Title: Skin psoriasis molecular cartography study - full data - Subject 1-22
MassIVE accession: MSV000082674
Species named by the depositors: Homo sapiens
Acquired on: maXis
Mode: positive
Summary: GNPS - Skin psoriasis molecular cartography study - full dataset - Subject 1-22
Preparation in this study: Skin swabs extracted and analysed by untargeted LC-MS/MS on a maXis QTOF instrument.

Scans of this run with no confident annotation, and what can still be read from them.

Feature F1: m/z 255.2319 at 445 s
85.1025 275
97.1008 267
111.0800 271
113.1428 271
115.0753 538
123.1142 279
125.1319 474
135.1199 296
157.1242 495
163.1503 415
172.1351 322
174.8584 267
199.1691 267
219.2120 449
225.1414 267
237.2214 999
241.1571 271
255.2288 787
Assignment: Mass differences fit H2O to 237.2214, 2 H2O to 219.2120, C4H8 to 199.1691. Small ions: 125.1319 C9H17+, 97.1008 C7H13+. No formula scored well. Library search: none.

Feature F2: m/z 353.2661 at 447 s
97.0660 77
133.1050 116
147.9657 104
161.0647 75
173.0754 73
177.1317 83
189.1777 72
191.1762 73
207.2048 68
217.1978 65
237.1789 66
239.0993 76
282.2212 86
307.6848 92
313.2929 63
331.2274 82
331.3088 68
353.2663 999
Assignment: Best ion formula, uncertain: C19H38NaO4+. Another ion of the same compound would help confirm this.

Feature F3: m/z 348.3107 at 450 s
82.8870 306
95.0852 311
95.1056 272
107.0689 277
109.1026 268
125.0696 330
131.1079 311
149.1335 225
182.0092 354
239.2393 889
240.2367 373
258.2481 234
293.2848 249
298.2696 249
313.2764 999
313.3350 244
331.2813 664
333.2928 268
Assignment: Composition C19H42NO4+; not identified further. This scan alone may not settle the call.

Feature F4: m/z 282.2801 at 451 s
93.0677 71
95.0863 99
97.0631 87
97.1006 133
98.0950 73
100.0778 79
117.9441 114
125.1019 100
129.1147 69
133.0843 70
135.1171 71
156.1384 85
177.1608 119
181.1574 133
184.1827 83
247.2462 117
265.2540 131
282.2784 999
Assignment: Best ion formula, uncertain: C18H36NO+.

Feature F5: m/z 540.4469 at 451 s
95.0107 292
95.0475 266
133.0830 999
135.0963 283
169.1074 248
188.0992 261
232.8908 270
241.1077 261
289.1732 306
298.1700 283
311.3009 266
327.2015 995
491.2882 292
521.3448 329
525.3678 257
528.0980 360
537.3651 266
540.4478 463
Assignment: Best ion formula, uncertain: C28H62NO8+. Much of the strong signal is not assigned to this ion.

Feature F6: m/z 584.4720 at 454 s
89.0599 107 C4H9O2+
99.1155 38 C7H15+
111.1169 38 C8H15+
127.1659 32
133.0858 155 C6H13O3+
177.1120 122 C8H17O4+
178.1190 53
209.7621 35
221.1387 84 C10H21O5+
277.1775 32 C17H25O3+
330.3094 41
393.3538 31
566.6486 37
567.4453 534 C30H63O9+ loss of NH3
567.4978 53
568.4533 133
582.5430 34
584.4752 999 C30H66NO9+ precursor
Assignment: [M+NH4]+ of C30H62O9; probably CCCCCCCCCCCCCCOCCOCCOCCOCCOCCOCCOCCOCCO or a near isomer. Estimated probability 0.70.
Ranked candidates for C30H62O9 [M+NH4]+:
CCCCCCCCCCCCCCOCCOCCOCCOCCOCCOCCOCCOCCO (70%)
other (30%)

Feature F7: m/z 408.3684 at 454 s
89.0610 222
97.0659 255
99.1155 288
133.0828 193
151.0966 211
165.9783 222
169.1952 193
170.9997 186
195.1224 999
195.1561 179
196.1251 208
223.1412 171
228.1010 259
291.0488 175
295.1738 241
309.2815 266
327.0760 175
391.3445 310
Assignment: Best ion formula, uncertain: C22H50NO5+.

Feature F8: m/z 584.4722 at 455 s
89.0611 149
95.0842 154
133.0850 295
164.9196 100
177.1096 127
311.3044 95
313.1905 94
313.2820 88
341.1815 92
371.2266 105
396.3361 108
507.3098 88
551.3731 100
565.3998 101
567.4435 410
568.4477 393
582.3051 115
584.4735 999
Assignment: Tentatively CCCCCCCCCCCCCCOCCOCCOCCOCCOCCOCCOCCOCCO or a related isomer (C30H62O9, [M+NH4]+).

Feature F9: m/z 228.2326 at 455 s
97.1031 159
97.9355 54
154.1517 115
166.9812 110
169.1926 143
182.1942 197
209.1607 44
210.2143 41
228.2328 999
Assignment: Best ion formula, uncertain: C14H30NO+.

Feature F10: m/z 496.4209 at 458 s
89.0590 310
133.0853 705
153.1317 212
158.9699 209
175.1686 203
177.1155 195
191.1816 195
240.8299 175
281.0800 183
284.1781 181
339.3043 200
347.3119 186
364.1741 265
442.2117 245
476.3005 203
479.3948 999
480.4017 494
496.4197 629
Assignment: Best ion formula, uncertain: C26H58NO7+.

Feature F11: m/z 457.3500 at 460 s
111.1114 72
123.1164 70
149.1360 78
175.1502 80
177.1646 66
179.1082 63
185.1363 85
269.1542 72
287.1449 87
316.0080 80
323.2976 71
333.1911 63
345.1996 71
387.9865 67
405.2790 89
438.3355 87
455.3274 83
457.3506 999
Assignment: Best ion formula, uncertain: C24H50NaO6+. Another ion of the same compound would help confirm this.

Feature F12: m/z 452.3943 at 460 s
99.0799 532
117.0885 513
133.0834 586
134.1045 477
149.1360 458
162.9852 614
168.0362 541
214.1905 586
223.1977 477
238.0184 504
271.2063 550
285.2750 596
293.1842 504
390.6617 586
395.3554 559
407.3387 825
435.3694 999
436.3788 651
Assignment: Composition C24H54NO6+; not identified further. This scan alone may not settle the call. Much of the strong signal is not assigned to this ion.

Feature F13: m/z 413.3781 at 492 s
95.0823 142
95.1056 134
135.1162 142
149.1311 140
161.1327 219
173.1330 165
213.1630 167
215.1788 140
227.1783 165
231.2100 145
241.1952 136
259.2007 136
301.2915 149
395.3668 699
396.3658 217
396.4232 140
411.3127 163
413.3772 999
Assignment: Composition C29H49O+; not identified further.

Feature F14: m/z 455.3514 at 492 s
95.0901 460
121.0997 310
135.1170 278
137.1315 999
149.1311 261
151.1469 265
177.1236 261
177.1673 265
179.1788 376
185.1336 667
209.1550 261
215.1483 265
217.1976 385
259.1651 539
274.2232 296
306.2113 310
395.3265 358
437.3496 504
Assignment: Small ions: 135.1170 C10H15+. No formula scored well. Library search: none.

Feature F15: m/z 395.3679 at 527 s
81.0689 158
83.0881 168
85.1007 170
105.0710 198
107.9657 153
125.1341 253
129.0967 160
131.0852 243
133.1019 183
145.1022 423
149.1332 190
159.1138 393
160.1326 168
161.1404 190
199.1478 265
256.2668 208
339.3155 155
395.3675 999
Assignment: Best ion formula, uncertain: C29H47+. Much of the strong signal is not assigned to this ion.

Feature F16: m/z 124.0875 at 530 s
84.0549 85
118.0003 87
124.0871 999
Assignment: Best ion formula, uncertain: C6H10N3+. Possibly formed in the source.

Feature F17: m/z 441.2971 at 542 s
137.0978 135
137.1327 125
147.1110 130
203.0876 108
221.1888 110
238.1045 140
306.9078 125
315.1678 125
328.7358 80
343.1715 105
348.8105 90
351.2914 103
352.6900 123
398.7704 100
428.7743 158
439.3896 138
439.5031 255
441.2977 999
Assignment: Best ion formula, uncertain: C26H42NaO4+. Another ion of the same compound would help confirm this. Much of the strong signal is not assigned to this ion.

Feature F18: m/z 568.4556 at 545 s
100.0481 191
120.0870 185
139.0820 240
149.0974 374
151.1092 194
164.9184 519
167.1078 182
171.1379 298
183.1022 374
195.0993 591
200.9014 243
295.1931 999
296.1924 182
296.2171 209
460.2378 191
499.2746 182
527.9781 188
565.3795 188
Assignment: Best ion formula, uncertain: C33H62NO6+. Much of the strong signal is not assigned to this ion.

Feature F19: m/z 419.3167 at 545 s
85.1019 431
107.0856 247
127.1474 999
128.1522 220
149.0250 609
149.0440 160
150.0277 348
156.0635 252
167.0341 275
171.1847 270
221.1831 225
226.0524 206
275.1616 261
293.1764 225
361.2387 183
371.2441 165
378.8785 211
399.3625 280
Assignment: C26H43O4+; most likely C26H42O4 as [M+H]+. No structure assigned. Much of the strong signal is not assigned to this ion.

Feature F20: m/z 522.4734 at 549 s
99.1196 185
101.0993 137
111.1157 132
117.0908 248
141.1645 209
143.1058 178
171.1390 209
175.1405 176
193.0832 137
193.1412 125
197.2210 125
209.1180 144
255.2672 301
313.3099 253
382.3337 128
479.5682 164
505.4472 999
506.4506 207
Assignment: Mass differences fit NH3 to 505.4472. Small ions: 171.1390 C10H19O2+, 141.1645 C10H21+, 111.1157 C8H15+. No formula scored well. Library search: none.

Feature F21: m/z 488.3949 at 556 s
82.9450 59
123.1165 47 C9H15+
127.1115 136 C8H15O+
127.1346 58
128.1149 61
155.1458 50
194.8190 61
252.8666 46
299.2214 61 C17H31O4+
327.2531 999 C19H35O4+
327.3748 55
328.2559 170
336.8120 53
343.0388 51
349.2413 64
381.8191 63
389.2566 60
488.3931 86 C27H54NO6+ precursor
Assignment: Best ion formula, uncertain: C27H54NO6+.

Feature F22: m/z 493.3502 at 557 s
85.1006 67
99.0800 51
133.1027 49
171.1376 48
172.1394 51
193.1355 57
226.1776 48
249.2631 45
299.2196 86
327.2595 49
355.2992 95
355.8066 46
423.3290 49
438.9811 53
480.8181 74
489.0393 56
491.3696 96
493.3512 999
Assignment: Best ion formula, uncertain: C27H50NaO6+.

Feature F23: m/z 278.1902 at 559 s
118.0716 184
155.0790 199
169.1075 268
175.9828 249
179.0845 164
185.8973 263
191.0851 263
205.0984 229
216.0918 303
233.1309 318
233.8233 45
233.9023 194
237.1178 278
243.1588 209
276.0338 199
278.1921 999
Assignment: Best ion formula, uncertain: C20H24N+.

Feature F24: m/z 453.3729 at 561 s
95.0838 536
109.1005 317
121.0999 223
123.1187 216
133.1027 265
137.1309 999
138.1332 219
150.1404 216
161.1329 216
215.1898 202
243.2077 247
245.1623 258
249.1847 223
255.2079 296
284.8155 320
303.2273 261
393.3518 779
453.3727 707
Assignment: Composition C31H49O2+; not identified further. This scan alone may not settle the call. Much of the strong signal is not assigned to this ion.

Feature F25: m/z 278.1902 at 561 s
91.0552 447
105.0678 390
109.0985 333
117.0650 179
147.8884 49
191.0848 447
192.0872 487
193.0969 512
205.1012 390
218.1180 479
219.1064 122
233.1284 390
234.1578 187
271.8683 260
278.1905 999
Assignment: Composition C20H24N+; not identified further.
